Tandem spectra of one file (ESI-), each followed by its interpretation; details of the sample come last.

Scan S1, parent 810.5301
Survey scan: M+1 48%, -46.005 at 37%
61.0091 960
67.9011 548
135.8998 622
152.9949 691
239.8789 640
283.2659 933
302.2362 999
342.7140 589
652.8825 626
Ion formula probably C44H77NO10P-. Observed at 15.3 min.

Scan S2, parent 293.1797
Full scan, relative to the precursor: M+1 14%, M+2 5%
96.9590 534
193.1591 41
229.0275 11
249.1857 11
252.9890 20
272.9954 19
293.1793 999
Ion C14H29O4S-, likely [M-H]- of C14H30O4S; structure open. Observed at 15.3 min.

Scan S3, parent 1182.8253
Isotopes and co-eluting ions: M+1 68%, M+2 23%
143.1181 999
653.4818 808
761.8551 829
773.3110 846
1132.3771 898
Ion formula probably C62H108N11O11-. Another ion of the same compound would help confirm this. Much of the strong signal is not assigned to this ion. Observed at 15.4 min.

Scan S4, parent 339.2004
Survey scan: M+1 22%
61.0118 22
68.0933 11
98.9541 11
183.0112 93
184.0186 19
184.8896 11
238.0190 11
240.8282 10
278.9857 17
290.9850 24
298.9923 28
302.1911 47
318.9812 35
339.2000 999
Ion C19H31O3S-, likely [M-H]- of C19H32O3S; structure open. Observed at 15.4 min.

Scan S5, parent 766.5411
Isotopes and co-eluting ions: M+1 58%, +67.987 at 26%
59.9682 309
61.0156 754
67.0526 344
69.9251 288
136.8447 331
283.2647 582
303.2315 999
Ion formula probably C43H77NO8P-. Observed at 15.4 min.

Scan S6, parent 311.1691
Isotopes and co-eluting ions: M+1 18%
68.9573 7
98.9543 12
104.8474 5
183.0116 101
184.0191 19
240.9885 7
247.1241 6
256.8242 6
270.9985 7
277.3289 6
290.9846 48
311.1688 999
Ion formula C17H27O3S-; adduct and structure open. Observed at 15.4 min.

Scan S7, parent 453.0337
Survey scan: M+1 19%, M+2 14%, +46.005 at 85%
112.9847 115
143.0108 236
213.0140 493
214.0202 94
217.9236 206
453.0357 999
Tentative formulas, best first: C20H13N4O5S2- (score 0.45, explains 100%). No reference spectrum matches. Observed at 15.4 min.

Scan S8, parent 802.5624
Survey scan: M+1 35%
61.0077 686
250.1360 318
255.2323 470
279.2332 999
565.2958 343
Probably PC 34:2, C42H80NO8P, as [M+HCOO]-. Estimated probability 0.80. Observed at 15.4 min.
Peaks: 279.2332 C18H31O2-

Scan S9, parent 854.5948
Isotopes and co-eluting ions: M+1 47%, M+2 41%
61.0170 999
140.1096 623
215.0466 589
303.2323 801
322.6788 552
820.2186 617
Ion formula probably C47H85NO10P-. This scan alone may not settle the call. Observed at 15.4 min.

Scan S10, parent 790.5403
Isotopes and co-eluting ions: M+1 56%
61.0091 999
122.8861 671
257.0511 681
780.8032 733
Ion formula probably C45H77NO8P-. Observed at 15.5 min.

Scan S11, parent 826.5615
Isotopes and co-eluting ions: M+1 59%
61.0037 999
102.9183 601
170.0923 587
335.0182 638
Ion formula probably C45H81NO10P-. Much of the strong signal is not assigned to this ion. Observed at 15.5 min.

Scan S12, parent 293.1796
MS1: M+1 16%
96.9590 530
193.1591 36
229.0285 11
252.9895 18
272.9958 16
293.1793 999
Ion C14H29O4S-, likely [M-H]- of C14H30O4S; structure open. Observed at 15.5 min.

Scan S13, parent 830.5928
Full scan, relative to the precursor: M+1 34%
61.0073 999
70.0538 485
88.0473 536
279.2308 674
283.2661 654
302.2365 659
Ion formula probably C45H85NO10P-. This scan alone may not settle the call. Observed at 15.5 min.

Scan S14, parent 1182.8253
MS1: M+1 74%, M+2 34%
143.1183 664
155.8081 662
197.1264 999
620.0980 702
Ion formula probably C62H108N11O11-. Another ion of the same compound would help confirm this. Estimated probability 0.57. Observed at 15.5 min.
Peaks: 197.1264 C5H17N4O4-

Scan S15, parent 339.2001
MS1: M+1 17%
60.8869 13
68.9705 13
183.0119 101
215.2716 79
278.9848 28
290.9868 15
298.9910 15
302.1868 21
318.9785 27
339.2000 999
Ion C19H31O3S-, likely [M-H]- of C19H32O3S; structure open. Observed at 15.5 min.

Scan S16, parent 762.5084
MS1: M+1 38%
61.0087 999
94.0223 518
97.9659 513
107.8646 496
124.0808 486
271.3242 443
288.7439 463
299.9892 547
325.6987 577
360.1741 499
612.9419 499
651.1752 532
Ion formula probably C43H73NO8P-. This scan alone may not settle the call. Much of the strong signal is not assigned to this ion. Observed at 15.7 min.

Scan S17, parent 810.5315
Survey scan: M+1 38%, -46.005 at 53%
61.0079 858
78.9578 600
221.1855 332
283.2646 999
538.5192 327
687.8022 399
Ion formula C44H77NO10P-; adduct and structure open. Class: Glycerophospholipids. This scan alone may not settle the call. Estimated probability 0.97. Observed at 15.7 min.
Peaks: 283.2646 C18H35O2-

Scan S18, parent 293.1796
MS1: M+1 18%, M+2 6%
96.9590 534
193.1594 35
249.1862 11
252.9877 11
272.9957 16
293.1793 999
Ion C14H29O4S-, likely [M-H]- of C14H30O4S; structure open. Observed at 15.7 min.

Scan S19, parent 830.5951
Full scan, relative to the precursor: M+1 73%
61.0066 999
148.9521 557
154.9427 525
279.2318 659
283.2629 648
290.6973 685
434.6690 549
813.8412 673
Ion formula probably C45H85NO10P-. This scan alone may not settle the call. Much of the strong signal is not assigned to this ion. Observed at 15.7 min.

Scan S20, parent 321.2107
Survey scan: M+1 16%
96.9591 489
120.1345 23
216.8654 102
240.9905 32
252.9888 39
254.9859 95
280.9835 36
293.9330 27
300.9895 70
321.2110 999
Ion C16H33O4S-, likely [M-H]- of C16H34O4S; structure open. Observed at 15.7 min.

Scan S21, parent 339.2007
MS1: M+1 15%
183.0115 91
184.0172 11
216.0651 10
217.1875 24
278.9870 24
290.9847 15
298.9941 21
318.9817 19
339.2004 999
Ion C19H31O3S-, likely [M-H]- of C19H32O3S; structure open. Observed at 15.7 min.

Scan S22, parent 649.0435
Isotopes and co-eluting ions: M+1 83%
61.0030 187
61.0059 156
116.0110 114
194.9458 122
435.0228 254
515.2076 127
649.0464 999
Likely inorganic or metal-containing ion. This scan alone may not settle the call. Estimated probability 0.78. Observed at 15.7 min.

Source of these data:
Sample origin: Mus musculus
MS platform: Thermo Q Exactive HF-X Orbitrap
Extract: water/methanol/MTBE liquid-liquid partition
Strain: C57BL/6J
Material: liver
Genotype: wild type
Method: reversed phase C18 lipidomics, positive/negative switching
Sample metadata: experimental factor(s): p53 +/+
Dataset: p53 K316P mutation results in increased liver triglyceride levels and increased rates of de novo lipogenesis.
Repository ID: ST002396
